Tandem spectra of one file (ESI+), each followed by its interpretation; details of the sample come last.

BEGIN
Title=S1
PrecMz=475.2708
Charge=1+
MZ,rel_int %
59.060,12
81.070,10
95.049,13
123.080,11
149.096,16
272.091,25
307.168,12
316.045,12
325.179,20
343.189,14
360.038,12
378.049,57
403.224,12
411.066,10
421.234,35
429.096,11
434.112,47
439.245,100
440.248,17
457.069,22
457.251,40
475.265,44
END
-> By mass alone: 149.096 C10H13O+, 123.080 C8H11O+, 95.049 C6H7O+, 81.070 C6H9+, 59.060 C2H7N2+. No confident formula. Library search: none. It comes off at 278 s.

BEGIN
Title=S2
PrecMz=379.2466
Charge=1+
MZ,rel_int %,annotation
81.070,40,C6H9+
95.049,37,C6H7O+
95.085,33,C7H11+
107.085,33,C8H11+
109.101,50,C8H13+
119.085,39,C9H11+
121.101,47,C9H13+
123.044,67,C7H7O2+
133.101,29,C10H13+
139.039,50,C7H7O3+
145.101,24,C11H13+
153.054,92,C8H9O3+
155.070,27,C8H11O3+
187.148,26,C14H19+
189.163,49,C14H21+
225.127,25,
311.199,28,C21H27O2+ (CH8O3 lost)
343.045,100,
343.228,42,
361.057,37,
361.237,37,C22H33O4+ (H2O lost)
379.251,33,precursor
END
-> Ion C22H35O5+, likely [M+H]+ of C22H34O5; structure open. It comes off at 279 s.

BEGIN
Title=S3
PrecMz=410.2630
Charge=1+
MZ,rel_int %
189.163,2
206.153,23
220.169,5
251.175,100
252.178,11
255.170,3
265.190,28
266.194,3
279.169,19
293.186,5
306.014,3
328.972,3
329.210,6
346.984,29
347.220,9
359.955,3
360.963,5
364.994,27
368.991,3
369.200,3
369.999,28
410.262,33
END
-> Formula candidates: C21H36N3O5+ (score 0.63, explains 53%). The first would be C21H35N3O5 as [M+H]+. Under C21H36N3O5+: fragment formulas: 293.186 C16H25N2O3+, 279.169 C15H23N2O3+, 265.190 C15H25N2O2+, 251.175 C14H23N2O2+, 220.169 C14H22NO+, 206.153 C13H20NO+. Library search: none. It comes off at 280 s.

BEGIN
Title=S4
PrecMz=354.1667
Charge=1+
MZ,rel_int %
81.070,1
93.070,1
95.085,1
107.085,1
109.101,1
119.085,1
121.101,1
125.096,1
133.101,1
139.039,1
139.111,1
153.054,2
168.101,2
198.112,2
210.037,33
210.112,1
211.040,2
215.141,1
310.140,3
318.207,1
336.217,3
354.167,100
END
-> Tentative composition C19H25NNaO4+. Another ion of the same compound would help confirm this. It comes off at 280 s.

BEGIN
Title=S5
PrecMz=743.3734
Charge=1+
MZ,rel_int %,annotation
163.036,7,C7H8NaO3+
243.135,17,C14H20NaO2+
383.182,100,C21H28NaO5+
384.185,12,
END
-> Tentative composition C42H56NaO10+. It comes off at 281 s.

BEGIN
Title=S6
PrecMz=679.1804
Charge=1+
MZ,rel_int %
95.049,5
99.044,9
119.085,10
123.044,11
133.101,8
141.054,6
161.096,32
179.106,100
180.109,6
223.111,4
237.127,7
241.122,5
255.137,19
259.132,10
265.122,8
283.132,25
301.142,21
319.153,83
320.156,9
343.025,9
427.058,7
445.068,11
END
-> By mass alone: 141.054 C7H9O3+, 133.101 C10H13+, 123.044 C7H7O2+, 119.085 C9H11+, 99.044 C5H7O2+. Formula candidates: C26H35N2O19+ (score 0.49, explains 100%). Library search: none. It comes off at 282 s.

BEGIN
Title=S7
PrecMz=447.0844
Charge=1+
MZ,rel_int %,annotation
231.047,10,C13H11O2S+
259.042,16,C14H11O3S+
285.020,25,C15H9O4S+
294.075,37,C17H12NO4+
295.081,12,
298.052,35,C16H12NO3S+
299.058,16,
300.068,81,C16H14NO3S+
301.071,10,
326.046,61,
327.050,10,
328.063,100,C17H14NO4S+
329.066,13,
337.081,42,C18H13N2O5+
344.058,94,C17H14NO5S+
345.061,12,
383.087,46,C19H15N2O7+ (CH4OS lost)
392.065,27,C17H16N2O7S+•
395.086,15,C20H15N2O7+ (H4OS lost)
428.061,15,
429.072,25,
447.083,46,precursor
END
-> Ion C20H19N2O8S+, likely [M+H]+ of C20H18N2O8S; structure open. It comes off at 282 s.

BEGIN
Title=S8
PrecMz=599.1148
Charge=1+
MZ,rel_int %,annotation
243.065,5,C14H11O4+
244.068,3,
255.064,5,C15H11O4+
256.068,4,
265.046,18,C14H10NaO4+
273.075,3,
287.090,3,
288.094,3,
293.041,33,C15H10NaO5+
294.049,54,C15H11NaO5+•
295.053,5,
392.077,4,
427.058,17,
445.069,22,
473.133,4,
479.124,4,
507.121,5,
550.056,3,
580.151,11,
581.102,81,
582.102,15,
599.112,100,precursor
END
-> Ion C30H24NaO12+, likely [M+Na]+ of C30H24O12; structure open. This scan alone may not settle the call. It comes off at 283 s.

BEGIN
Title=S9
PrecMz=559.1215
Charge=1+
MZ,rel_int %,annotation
191.070,17,C11H11O3+
203.070,14,C12H11O3+
219.064,16,C12H11O4+
221.044,21,C11H9O5+
243.064,91,C14H11O4+
257.080,17,C15H13O4+
271.059,32,C15H11O5+
272.067,100,C15H12O5+•
273.073,17,
281.080,52,C17H13O4+
285.075,17,C16H13O5+
297.074,17,C17H13O5+
309.075,68,C18H13O5+
313.069,14,
469.127,20,C28H21O7+ (C2H2O4 lost)
471.146,13,
485.122,17,C28H21O8+ (C2H2O3 lost)
497.122,41,C29H21O8+ (CH2O3 lost)
513.084,13,
515.133,26,C29H23O9+ (CO2 lost)
531.089,15,
559.123,42,precursor
END
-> Ion C30H23O11+, likely [M+H]+ of C30H22O11; structure open. It comes off at 283 s.

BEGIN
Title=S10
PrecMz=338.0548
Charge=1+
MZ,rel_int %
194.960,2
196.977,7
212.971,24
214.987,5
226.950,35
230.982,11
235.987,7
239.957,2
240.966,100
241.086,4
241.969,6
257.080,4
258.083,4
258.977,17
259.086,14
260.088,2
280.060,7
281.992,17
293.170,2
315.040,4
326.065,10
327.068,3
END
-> Likely inorganic or metal-containing ion. It comes off at 283 s.

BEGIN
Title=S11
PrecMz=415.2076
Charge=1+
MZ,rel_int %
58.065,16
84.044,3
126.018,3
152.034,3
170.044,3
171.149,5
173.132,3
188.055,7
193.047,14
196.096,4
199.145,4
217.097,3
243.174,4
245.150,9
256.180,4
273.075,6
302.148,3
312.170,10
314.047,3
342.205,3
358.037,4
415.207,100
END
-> By mass alone: 173.132 C13H17+, 171.149 C9H19N2O+, 170.044 C7H8NO4+, 126.018 C5H4NO3+, 84.044 C4H6NO+, 58.065 C3H8N+. Possible markers: 84.044 (glutamate or glutamine fragment). No confident formula. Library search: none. It comes off at 284 s.

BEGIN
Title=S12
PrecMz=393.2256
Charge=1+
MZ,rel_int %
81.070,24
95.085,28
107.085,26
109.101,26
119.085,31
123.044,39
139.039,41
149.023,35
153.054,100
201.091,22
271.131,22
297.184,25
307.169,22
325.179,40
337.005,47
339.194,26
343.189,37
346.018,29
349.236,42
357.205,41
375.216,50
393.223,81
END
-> Mass differences fit H2O to 375.216, 2 H2O to 357.205, CO2 to 349.236, 3 H2O to 339.194. By mass alone: 153.054 C8H9O3+, 139.039 C7H7O3+, 123.044 C7H7O2+, 119.085 C9H11+, 109.101 C8H13+, 107.085 C8H11+, 95.085 C7H11+, 81.070 C6H9+. No confident formula. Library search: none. It comes off at 284 s.

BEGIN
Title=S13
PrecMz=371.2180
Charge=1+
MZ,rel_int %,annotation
95.085,1,C7H11+
123.044,1,C7H7O2+
129.054,1,C6H9O3+
147.065,1,C6H11O4+
160.075,1,
163.036,20,C7H8NaO3+
164.039,1,
195.028,1,
201.163,1,C15H21+
229.156,1,C14H22NaO+
230.159,3,
231.171,7,C14H24NaO+
294.074,1,
325.090,1,
327.155,1,C18H24NaO4+ (C3H8 lost)
336.086,8,
340.675,1,
341.177,1,
353.083,1,
354.096,7,
354.134,3,
371.218,100,precursor
END
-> Ion C21H32NaO4+, likely [M+Na]+ of C21H32O4; structure open. This scan alone may not settle the call. It comes off at 285 s.

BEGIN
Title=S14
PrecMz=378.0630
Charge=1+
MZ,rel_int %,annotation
95.047,2,
109.099,3,
119.083,2,
123.042,3,
145.101,2,
291.049,4,
314.048,8,C16H12NO4S+ (CH2O2 + H2O lost)
342.042,100,C17H12NO5S+ (2 H2O lost)
343.045,12,
359.040,3,
360.053,42,C17H14NO6S+ (H2O lost)
361.056,5,
378.060,13,precursor
END
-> Tentative composition C17H16NO7S+. It comes off at 285 s.

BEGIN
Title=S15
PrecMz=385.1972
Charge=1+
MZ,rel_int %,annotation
163.036,11,C7H8NaO3+
245.150,33,C14H22NaO2+
246.154,3,
385.197,100,precursor
END
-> Ion C21H30NaO5+, likely [M+Na]+ of C21H30O5; structure open. It comes off at 285 s.
Possible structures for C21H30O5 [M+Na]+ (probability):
  Talarolutin A, CC1CC(=O)C2=C(O1)OC1(C)CCC3C(C)(C)C(O)CC(=O)C3(C)C1C2, p=6%
  CC1CC(=O)C2=C(O1)OC1(C)CCC3(O)C(C)(C)CCC(=O)C3(C)C1C2, p=4%
  not listed, p=90%

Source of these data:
Organism or sample type: Alternaria
Mass spectrometer: Q Exactive
Study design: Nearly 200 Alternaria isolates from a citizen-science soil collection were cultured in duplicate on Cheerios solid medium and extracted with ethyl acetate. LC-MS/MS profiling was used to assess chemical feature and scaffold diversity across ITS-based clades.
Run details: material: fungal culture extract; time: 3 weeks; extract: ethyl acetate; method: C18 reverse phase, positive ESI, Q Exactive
Data set: Chemical and Genetic Fungal Diversity
